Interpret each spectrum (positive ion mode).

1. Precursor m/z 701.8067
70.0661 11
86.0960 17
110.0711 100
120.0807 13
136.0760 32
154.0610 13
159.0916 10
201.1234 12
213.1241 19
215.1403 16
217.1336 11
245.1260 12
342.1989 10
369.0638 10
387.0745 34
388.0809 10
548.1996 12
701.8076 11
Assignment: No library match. No confident formula. Fragments with one fitting formula: 86.0960 C5H12N+, 70.0661 C4H8N+. Possible markers: 86.0960 (leucine or isoleucine immonium). Observed at 4.0 min.

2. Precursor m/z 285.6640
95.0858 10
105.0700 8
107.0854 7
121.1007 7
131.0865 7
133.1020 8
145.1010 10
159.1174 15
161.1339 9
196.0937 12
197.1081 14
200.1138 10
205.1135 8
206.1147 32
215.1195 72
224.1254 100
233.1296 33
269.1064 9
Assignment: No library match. No confident formula. Observed at 5.3 min.

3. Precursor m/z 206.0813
118.0671 4
128.0497 23 C9H6N+ loss of C2H6O3
129.0510 3
132.0461 14 C8H6NO+ loss of C3H6O2
145.0649 4 C10H9O+ loss of CH3NO2
146.0602 100 C9H8NO+ loss of C2H4O2
147.0627 5
156.9725 5
174.9836 8
184.9677 4
Assignment: Ion C11H12NO3+, likely [M+H]+ of C11H11NO3; structure open. Observed at 3.9 min.

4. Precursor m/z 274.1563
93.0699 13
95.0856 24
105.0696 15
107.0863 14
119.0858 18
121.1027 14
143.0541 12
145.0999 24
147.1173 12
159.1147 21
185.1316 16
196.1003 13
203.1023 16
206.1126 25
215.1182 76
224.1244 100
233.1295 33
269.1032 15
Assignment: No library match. No confident formula. Fragments with one fitting formula: 147.1173 C11H15+, 121.1027 C9H13+, 119.0858 C9H11+, 107.0863 C8H11+. Observed at 5.2 min.

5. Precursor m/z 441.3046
70.0656 11 C4H8N+
84.0800 12 C5H10N+
86.0963 45 C5H12N+
110.0718 19 C5H8N3+
116.0698 17
120.0816 60 C8H10N+
136.0758 100 C8H10NO+
147.1130 12 C6H15N2O2+
159.0907 12 C10H11N2+
169.1341 26 C9H17N2O+
183.1492 20 C10H19N2O+
185.1638 31 C10H21N2O+
197.1296 21 C10H17N2O2+
199.1806 11 C11H23N2O+
213.1606 24 C11H21N2O2+
229.1542 28 C11H21N2O3+
249.1222 16 C8H17N4O5+ loss of C14H24
249.1565 12 C9H21N4O4+ loss of C13H20O
Assignment: Best ion formula, uncertain: C22H41N4O5+. Observed at 3.8 min.

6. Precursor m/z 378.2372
70.0655 10 C4H8N+
72.0804 12 C4H10N+
86.0963 52 C5H12N+
103.0542 7 C8H7+
120.0808 100 C8H10N+
121.0844 7
132.1035 7 C6H14NO2+
136.0759 6 C8H10NO+
159.0916 8 C10H11N2+
166.0855 7 C9H12NO2+
172.1165 7
176.1076 14 C11H14NO+
185.1644 31 C10H21N2O+ loss of C10H11NO3
212.1048 6
215.1400 7 C10H19N2O3+ loss of C10H13NO
217.1341 14 C13H17N2O+ loss of C7H15NO3
221.1290 8 C12H17N2O2+ loss of C8H15NO2
319.1597 6
Assignment: Tentatively Val-Leu-Phe, CC(C)CC(NC(=O)C(N)C(C)C)C(=O)NC(Cc1ccccc1)C(=O)O or a related isomer (C20H31N3O4, [M+H]+). Likely class: Polypeptides. Observed at 3.7 min.

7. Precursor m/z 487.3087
70.0659 16 C4H8N+
86.0966 100 C5H12N+
110.0719 13 C5H8N3+
120.0807 48 C8H10N+
129.1031 22 C6H13N2O+
132.1035 19 C6H14NO2+
136.0761 17 C8H10NO+
159.0911 19 C10H11N2+
173.1278 27 C8H17N2O2+
197.1284 54 C10H17N2O2+
199.1806 79 C11H23N2O+
201.1241 17 C9H17N2O3+
215.1398 22 C10H19N2O3+
227.1746 37 C12H23N2O2+
229.1162 13 C5H17N4O6+
243.1344 87 C11H19N2O4+
244.1353 14
263.1393 13 C14H19N2O3+
Assignment: Best ion formula, uncertain: C23H43N4O7+. Observed at 3.9 min.

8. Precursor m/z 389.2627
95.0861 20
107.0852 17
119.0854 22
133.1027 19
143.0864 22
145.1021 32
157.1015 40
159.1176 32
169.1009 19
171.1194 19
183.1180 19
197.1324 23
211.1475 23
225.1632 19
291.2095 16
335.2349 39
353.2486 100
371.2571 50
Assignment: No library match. No confident formula. Losses from the precursor: 3 H2O to 335.2349. Fragments with one fitting formula: 159.1176 C12H15+, 145.1021 C11H13+, 143.0864 C11H11+, 95.0861 C7H11+. Observed at 4.5 min.

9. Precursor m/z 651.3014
120.0797 23 C8H10N+
166.0864 52 C9H12NO2+
307.1642 19
313.1160 24
337.1171 100
338.1237 52 C16H20NO7+
339.1311 57 C14H19N4O6+
340.1365 19
369.1494 23 C25H21O3+
370.1484 20 C17H24NO8+
371.1597 36
478.1941 93
479.2023 52 C23H31N2O9+ loss of C11H12N2
480.2084 20
510.2237 38 C27H32N3O7+ loss of C7H11NO2
619.2747 92 C33H39N4O8+ loss of CH4O
620.2764 41
651.2964 23 C34H43N4O9+ (precursor)
Assignment: Ion C34H43N4O9+, likely [M+H]+ of C34H42N4O9; structure open. This scan alone may not settle the call. Observed at 4.1 min.
Possible structures for C34H42N4O9 [M+H]+ (probability): COC(=O)C1C(=O)c2c([nH]c(CC3NC(=O)C(C)=C3CCO)c2C)C1c1[nH]c(CC2NC(=O)C(CCO)=C2C)c(C)c1CCC(=O)O (in silico): 0.14; none of these: 0.86

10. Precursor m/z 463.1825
70.0663 5 C4H8N+
86.0965 16 C5H12N+
110.0680 9
120.0813 49 C8H10N+
136.0722 7 C6H11NNaO+
152.0603 6
159.0944 18
167.0930 9 C6H15O5+
175.0835 9 C8H12N2NaO+
187.0859 8
195.0838 6
233.1632 6
272.1773 5
301.1534 5
306.1548 6
448.1688 5
461.2474 6
463.1828 100 C24H28N2NaO6+ (precursor)
Assignment: [M+Na]+ of C24H28N2O6, probably Diferuloyl putrescine, COc1cc(C=CC(=O)NCCCCNC(=O)C=Cc2ccc(O)c(OC)c2)ccc1O. Likely class: Cinnamic acids and derivatives. Another ion of the same compound would help confirm this. Observed at 4.4 min.

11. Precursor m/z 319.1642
86.0950 8
106.0648 10 C7H8N+
114.0666 6
120.0825 9 C8H10N+ loss of C9H13NO4
124.0753 9 C7H10NO+ loss of C10H13NO3
134.0612 21 C8H8NO+ loss of C9H15NO3
135.0646 6
148.0758 100 C9H10NO+ loss of C8H13NO3
149.0815 5
166.0859 75 C9H12NO2+ loss of C8H11NO2
176.0734 8
194.0804 58 C10H12NO3+ loss of C7H11NO
195.0819 6
206.0891 6
259.1442 7 C15H19N2O2+ loss of C2H4O2
Assignment: Ion C17H23N2O4+, likely [M+H]+ of C17H22N2O4; structure open. Observed at 4.1 min.

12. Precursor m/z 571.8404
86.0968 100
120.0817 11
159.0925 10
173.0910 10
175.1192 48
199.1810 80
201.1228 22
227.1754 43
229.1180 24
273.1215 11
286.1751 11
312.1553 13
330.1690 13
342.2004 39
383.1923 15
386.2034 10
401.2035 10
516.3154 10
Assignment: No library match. No confident formula. Fragments with one fitting formula: 120.0817 C8H10N+, 86.0968 C5H12N+. Possible markers: 86.0968 (leucine or isoleucine immonium). Observed at 4.5 min.

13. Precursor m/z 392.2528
70.0675 4
86.0966 63 C5H12N+
87.1005 5
120.0807 100 C8H10N+
121.0820 4
132.0991 3
166.0860 6 C9H12NO2+
199.1814 19 C11H23N2O+ loss of C10H11NO3
233.1638 11 C14H21N2O+ loss of C7H13NO3
234.1457 7 C9H20N3O4+ loss of C12H14
279.1697 17 C15H23N2O3+ loss of C6H11NO
280.1731 4
327.0793 4
355.0735 8
357.0655 3
373.0850 11
375.0779 6
377.2767 4
Assignment: Tentatively Leu-Ile-Phe, CCC(C)C(NC(=O)C(N)CC(C)C)C(=O)NC(Cc1ccccc1)C(=O)O or a related isomer (C21H33N3O4, [M+H]+). Observed at 4.0 min.
Possible structures for C21H33N3O4 [M+H]+ (probability): Leu-Leu-Phe, CC(C)CC(N)C(=O)NC(CC(C)C)C(=O)NC(Cc1ccccc1)C(=O)O: 0.23; Ile-Leu-Phe, CCC(C)C(N)C(=O)NC(CC(C)C)C(=O)NC(Cc1ccccc1)C(=O)O: 0.04; Leu-Ile-Phe, CCC(C)C(NC(=O)C(N)CC(C)C)C(=O)NC(Cc1ccccc1)C(=O)O: 0.03; none of these: 0.70

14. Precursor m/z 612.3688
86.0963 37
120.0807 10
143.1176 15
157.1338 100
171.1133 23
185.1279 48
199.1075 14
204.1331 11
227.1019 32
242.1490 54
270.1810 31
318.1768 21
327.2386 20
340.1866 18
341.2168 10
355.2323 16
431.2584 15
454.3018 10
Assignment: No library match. No confident formula. Fragments with one fitting formula: 86.0963 C5H12N+. Possible markers: 86.0963 (leucine or isoleucine immonium). Observed at 4.1 min.

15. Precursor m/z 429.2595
107.0864 3 C8H11+
121.1011 3 C9H13+
133.1018 2 C10H13+
143.0860 2 C11H11+
145.1012 2 C11H13+
149.1329 4 C11H17+
159.1175 7 C12H15+
161.1331 3 C12H17+
163.1489 2 C12H19+
177.1281 2 C12H17O+
185.1352 3
353.2451 4
355.2630 10
356.2661 3
373.2717 2
413.3032 4
427.2407 10
429.2599 100 C24H38NaO5+ (precursor)
Assignment: Best ion formula, uncertain: C24H38NaO5+. Observed at 5.2 min.

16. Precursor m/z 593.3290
343.1645 100
344.1707 62
345.1756 16
466.2322 5 C26H32N3O5+ loss of C7H13NO
467.2383 5 C30H31N2O3+ loss of C3H14N2O3
468.2464 11 C26H34N3O5+ loss of C7H11NO
469.2531 9 C30H33N2O3+ loss of C3H12N2O3
470.2616 10 C26H36N3O5+ loss of C7H9NO
591.3140 16
593.3298 18 C33H45N4O6+ (precursor)
Assignment: Ion C33H45N4O6+, likely [M+H]+ of C33H44N4O6; structure open. Likely class: Tetrapyrroles and derivatives. Observed at 4.4 min.
Possible structures for C33H44N4O6 [M+H]+ (probability): CCC1=C(C)C(=O)NC1CC1=NC(=Cc2[nH]c(CC3NC(=O)C(CC)C3C)c(C)c2CCC(=O)O)C(CCC(=O)O)=C1C (in silico): 0.12; CCC=C(C)C(Cc1[nH]c(C=C2N=C(CC3NC(=O)C(C)=C3CC)C(C)=C2CCC(=O)O)c(CCC(=O)O)c1C)NC=O: 0.04; none of these: 0.84

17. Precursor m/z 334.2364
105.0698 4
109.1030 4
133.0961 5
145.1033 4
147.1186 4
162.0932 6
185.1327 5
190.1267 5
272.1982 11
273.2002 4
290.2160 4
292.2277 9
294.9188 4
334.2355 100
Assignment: Best ion formula, uncertain: C20H32NO3+. This scan alone may not settle the call. Observed at 4.5 min.

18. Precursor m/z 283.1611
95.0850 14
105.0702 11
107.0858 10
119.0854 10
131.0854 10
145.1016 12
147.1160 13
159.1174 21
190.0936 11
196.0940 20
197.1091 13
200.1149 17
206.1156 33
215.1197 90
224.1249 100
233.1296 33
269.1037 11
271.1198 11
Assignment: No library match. No confident formula. Observed at 5.3 min.

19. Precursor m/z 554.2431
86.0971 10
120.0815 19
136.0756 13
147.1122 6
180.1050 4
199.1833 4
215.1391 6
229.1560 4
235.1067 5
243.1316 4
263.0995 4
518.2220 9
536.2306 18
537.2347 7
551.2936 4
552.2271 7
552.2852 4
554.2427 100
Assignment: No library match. No confident formula. Losses from the precursor: 2 H2O to 518.2220. Fragments with one fitting formula: 147.1122 C6H15N2O2+, 120.0815 C8H10N+, 86.0971 C5H12N+. Possible markers: 120.0815 (phenylalanine immonium), 86.0971 (leucine or isoleucine immonium). Observed at 4.4 min.

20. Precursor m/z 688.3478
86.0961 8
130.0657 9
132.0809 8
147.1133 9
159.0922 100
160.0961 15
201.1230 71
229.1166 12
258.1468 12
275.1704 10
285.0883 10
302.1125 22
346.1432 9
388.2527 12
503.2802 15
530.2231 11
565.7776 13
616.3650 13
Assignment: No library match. No confident formula. Fragments with one fitting formula: 130.0657 C9H8N+, 86.0961 C5H12N+. Observed at 4.7 min.

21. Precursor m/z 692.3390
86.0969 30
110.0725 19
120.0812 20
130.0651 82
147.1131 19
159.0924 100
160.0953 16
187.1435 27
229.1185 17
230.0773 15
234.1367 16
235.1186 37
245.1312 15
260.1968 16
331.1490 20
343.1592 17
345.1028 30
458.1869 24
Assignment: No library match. No confident formula. Fragments with one fitting formula: 120.0812 C8H10N+, 86.0969 C5H12N+. Possible markers: 120.0812 (phenylalanine immonium), 86.0969 (leucine or isoleucine immonium). Observed at 4.2 min.

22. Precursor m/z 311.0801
92.0486 25 C6H6N+ from *c1ccc(N)cc1
108.0441 43 C6H6NO+
127.0500 4
141.0518 4
154.0614 10 C6H8N3O2+ from *Nc1cc(OC)nc(OC)n1
155.0684 8
156.0115 50 C6H6NO2S+ from *S(=O)(=O)c1ccc(N)cc1
156.0770 100 C6H10N3O2+ from *Nc1cc(OC)nc(OC)n1
157.0793 6
173.0583 9
218.0235 7 C6H8N3O4S+ from *S(=O)(=O)Nc1cc(OC)nc(OC)n1
230.0806 3
245.1037 13 C12H13N4O2+ loss of H2O2S
311.0795 18 C12H15N4O4S+ (precursor)
Assignment: [M+H]+ of C12H14N4O4S, probably Sulfadimethoxine, COc1cc(NS(=O)(=O)c2ccc(N)cc2)nc(OC)n1. Likely class: Benzene and substituted derivatives. Observed at 4.2 min.
Possible structures for C12H14N4O4S [M+H]+ (probability): Sulfadimethoxine, COc1cc(NS(=O)(=O)c2ccc(N)cc2)nc(OC)n1: 0.79; sulphamoprine, COc1cc(OC)nc(NS(=O)(=O)c2ccc(N)cc2)n1: 0.09; Sulfadoxine, COc1ncnc(NS(=O)(=O)c2ccc(N)cc2)c1OC: 0.05; none of these: 0.07

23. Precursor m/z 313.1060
107.0474 6
173.0599 13 C11H9O2+ loss of C7H8O3
197.0975 8 C14H13O+ loss of C4H4O4
207.0795 20 C15H11O+ loss of C3H6O4
210.0688 13
221.0958 35 C16H13O+ loss of C2H4O4
225.0902 43 C15H13O2+ loss of C3H4O3
226.0918 7
234.0710 9
239.1053 7 C16H15O2+ loss of C2H2O3
249.0894 67 C17H13O2+ loss of CH2O2 + H2O
250.0943 11
253.0843 11 C16H13O3+ loss of C2H4O2
267.1015 100 C17H15O3+ loss of CH2O2
268.1032 17
277.0842 17 C18H13O3+ loss of 2 H2O
295.0944 29 C18H15O4+ loss of H2O
296.1014 10
Assignment: Ion C18H17O5+, likely [M+H]+ of C18H16O5; structure open. Observed at 4.0 min.

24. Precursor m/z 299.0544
119.0508 3 C8H7O+ loss of C8H4O5
121.0309 2
123.0064 4
147.0440 4 C9H7O2+ loss of C7H4O4
176.9411 2
197.0657 2
213.0552 2 C13H9O3+ loss of C3H2O3
225.0529 4
241.0496 8 C14H9O4+ loss of C2H2O2
243.0622 5
253.0489 2 C15H9O4+ loss of CH2O2
269.0440 20 C15H9O5+ loss of CH2O
270.0493 3
271.0561 6
299.0543 100 C16H11O6+ (precursor)
Assignment: [M+H]+ of C16H10O6; best candidate, uncertain: Irilone, O=c1c(-c2ccc(O)cc2)coc2cc3c(c(O)c12)OCO3. Likely class: Isoflavonoids. Observed at 5.3 min.
Possible structures for C16H10O6 [M+H]+ (probability): Irilone, O=c1c(-c2ccc(O)cc2)coc2cc3c(c(O)c12)OCO3: 0.65; 8,9-dihydroxy-7-phenyl-[1,3]dioxolo[4,5-g]chromen-6-one, O=c1oc2cc3c(c(O)c2c(O)c1-c1ccccc1)OCO3: 0.03; none of these: 0.32

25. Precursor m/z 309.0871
180.0798 3
205.0760 4 C14H9N2+ loss of C3H4O4
206.0841 15
207.0895 7
234.0787 3
235.0867 8 C15H11N2O+ loss of C2H2O3
263.0811 100 C16H11N2O2+ loss of CH2O2
264.0842 15
281.0913 13 C16H13N2O3+ loss of CO
309.0869 6 C17H13N2O4+ (precursor)
Assignment: [M+H]+ of C17H12N2O4, probably Flazin, O=C(O)c1cc2c([nH]c3ccccc32)c(-c2ccc(CO)o2)n1. Likely class: Harmala alkaloids. Observed at 4.4 min.
Possible structures for C17H12N2O4 [M+H]+ (probability): Flazin, O=C(O)c1cc2c([nH]c3ccccc32)c(-c2ccc(CO)o2)n1: 0.81; none of these: 0.19

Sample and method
Organism: Mus musculus
Mass spectrometer: maXis
Preparation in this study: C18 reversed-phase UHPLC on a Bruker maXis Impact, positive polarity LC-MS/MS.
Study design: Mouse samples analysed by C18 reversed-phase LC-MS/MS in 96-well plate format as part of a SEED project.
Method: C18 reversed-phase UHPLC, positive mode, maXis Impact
Title: SEED - select analysis files
Accession: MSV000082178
